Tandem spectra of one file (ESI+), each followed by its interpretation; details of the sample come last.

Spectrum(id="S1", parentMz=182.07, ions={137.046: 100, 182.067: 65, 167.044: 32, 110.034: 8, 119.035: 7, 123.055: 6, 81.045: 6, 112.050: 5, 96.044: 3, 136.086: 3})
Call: Low-mass fragments fit 81.045 C4H5N2+. No formula scored well. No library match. RT = 580 s

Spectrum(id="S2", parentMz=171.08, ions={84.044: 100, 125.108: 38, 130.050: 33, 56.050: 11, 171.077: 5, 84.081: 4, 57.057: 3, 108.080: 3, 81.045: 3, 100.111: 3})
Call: No formula scored well. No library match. RT = 579 s

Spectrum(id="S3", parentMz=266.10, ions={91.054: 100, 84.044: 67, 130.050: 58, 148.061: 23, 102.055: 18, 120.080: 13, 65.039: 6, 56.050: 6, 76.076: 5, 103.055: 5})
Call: Low-mass fragments fit 130.050 C5H8NO3+, 102.055 C4H8NO2+, 91.054 C7H7+, 84.044 C4H6NO+, 65.039 C5H5+, 56.050 C3H6N+. No formula scored well. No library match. RT = 579 s

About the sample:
Sample origin: Homo sapiens
Instrument: Q Exactive
Extract: chloroform/methanol/water (1:3:1)
Clinical group: resistant hypertension patients
Smoking: NonSmoker
Material: urine
Method: pHILIC, Q Exactive, positive mode MS/MS
Data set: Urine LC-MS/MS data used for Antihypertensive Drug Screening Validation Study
